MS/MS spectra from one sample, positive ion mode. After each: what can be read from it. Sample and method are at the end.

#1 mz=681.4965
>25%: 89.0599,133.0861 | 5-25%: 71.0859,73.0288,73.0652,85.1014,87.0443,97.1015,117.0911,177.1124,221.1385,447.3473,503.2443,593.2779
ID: Small ions: 97.1015 C7H13+, 89.0599 C4H9O2+, 87.0443 C4H7O2+, 85.1014 C6H13+, 73.0652 C4H9O+, 73.0288 C3H5O2+, 71.0859 C5H11+. Often a marker: 89.0599 (polyethylene glycol unit); isomers are possible. Formula candidates: C39H69O9+, score 0.15. RT = 13.7 min

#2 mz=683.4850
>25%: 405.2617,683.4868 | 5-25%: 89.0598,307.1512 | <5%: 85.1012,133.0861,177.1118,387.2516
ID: Small ions: 89.0598 C4H9O2+. Often a marker: 89.0598 (polyethylene glycol unit); isomers are possible. Formula candidates: C40H68NaO7+, score 0.22; C37H67N2O9+, score 0.11. RT = 13.4 min

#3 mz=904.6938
>25%: 89.0599 [C4H9O2+],133.0861 [C6H13O3+] | 5-25%: 71.0859 [C5H11+],73.0651 [C4H9O+],83.0857 [C6H11+],85.1014 [C6H13+],87.0442 [C4H7O2+],97.1013 [C7H13+],107.0704 [C4H11O3+],117.0911 [C6H13O2+],177.1122 [C8H17O4+],447.3471 [C28H47O4+] | <5%: 131.0706 [C6H11O3+]
ID: Ion C46H98NO15+, likely [M+NH4]+ of C46H94O15; structure open. RT = 13.4 min.
Ranked candidates for C46H94O15 [M+NH4]+: CCCCCCCCCCCCCCCCCCOCCOCCOCCOCCOCCOCCOCCOCCOCCOCCOCCOCCOCCOCCO 0.48; something else 0.52

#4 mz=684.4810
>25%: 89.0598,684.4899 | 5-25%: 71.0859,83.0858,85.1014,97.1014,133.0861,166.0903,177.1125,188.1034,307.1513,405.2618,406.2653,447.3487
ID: Small ions: 97.1014 C7H13+, 89.0598 C4H9O2+, 85.1014 C6H13+, 83.0858 C6H11+, 71.0859 C5H11+. Often a marker: 89.0598 (polyethylene glycol unit); isomers are possible. RT = 13.6 min

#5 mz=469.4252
>25%: 71.0859 [C5H11+],81.0701 [C6H9+],83.0858 [C6H11+],95.0857 [C7H11+],97.1013 [C7H13+],469.4260 [C29H57O4+ precursor] | 5-25%: 85.1014 [C6H13+],93.0700 [C7H9+],107.0858 [C8H11+],109.1014 [C8H13+],121.1012 [C9H13+],377.3787 [C26H49O+ (C3H8O3 lost)],447.3454,451.4164 [C29H55O3+ (H2O lost)]
ID: A weak lead: MG 26:1, C29H56O4, [M+H]+. RT = 13.3 min

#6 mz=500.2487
>25%: 81.0701 [C6H9+],273.1851 [C18H25O2+],291.1953 [C18H27O3+] | 5-25%: 79.0545 [C6H7+],93.0699 [C7H9+],95.0493 [C6H7O+],97.1014 [C7H13+],107.0856 [C8H11+],119.0857 [C9H11+],121.1012 [C9H13+],125.0963 [C8H13O+],145.1014 [C11H13+],147.0807 [C10H11O+],163.1120 [C11H15O+]
ID: Best ion formula, uncertain: C24H38NO10+. RT = 13.6 min

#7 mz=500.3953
>25%: 89.0598,121.0649 [C8H9O+],133.0860,165.0913 [C10H13O2+],315.1804 [C16H27O6+ (C12H27N lost)] | 5-25%: 71.0859 [C5H11+],81.0702 [C6H9+],85.1014 [C6H13+],93.0700 [C7H9+],209.1174 [C12H17O3+],291.1955,333.2785,447.3466 [C28H47O4+ (2 H2O + NH3 lost)],483.3688 [C28H51O6+ (NH3 lost)]
ID: Tentatively CCCCCCCCCCCCc1ccc(OCCOCCOCCOCCOCCO)cc1 or a related isomer (C28H50O6, [M+NH4]+). RT = 13.9 min.
Ranked candidates for C28H50O6 [M+NH4]+: CCCCCCCCCCCCc1ccc(OCCOCCOCCOCCOCCO)cc1 0.32; something else 0.68

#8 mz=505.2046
>25%: 505.2048 [C24H34NaO10+ precursor] | 5-25%: 331.1881 [C18H28NaO4+ (C6H6O6 lost)],461.2151 [C23H34NaO8+ (CO2 lost)] | <5%: 81.0701 [C6H9+],89.0599 [C4H9O2+],93.0701 [C7H9+],95.0855 [C7H11+],105.0699 [C8H9+],107.0856 [C8H11+],109.1011 [C8H13+],119.0858 [C9H11+],249.1102 [C12H18NaO4+],443.2038 [C23H32NaO7+ (CH2O3 lost)],487.1970 [C24H32NaO9+ (H2O lost)]
ID: Best ion formula, uncertain: C24H34NaO10+. RT = 13.7 min

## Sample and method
Organism: Solanum lycopersicum
Acquired on: Q Exactive
Method: Scherzo column, positive ESI, Q Exactive
Material: Surface
Extract: moist swab (50% ethanol)
Data set: Tomato Endophyte Positive Mode
Keywords: Tomato, Endophyte
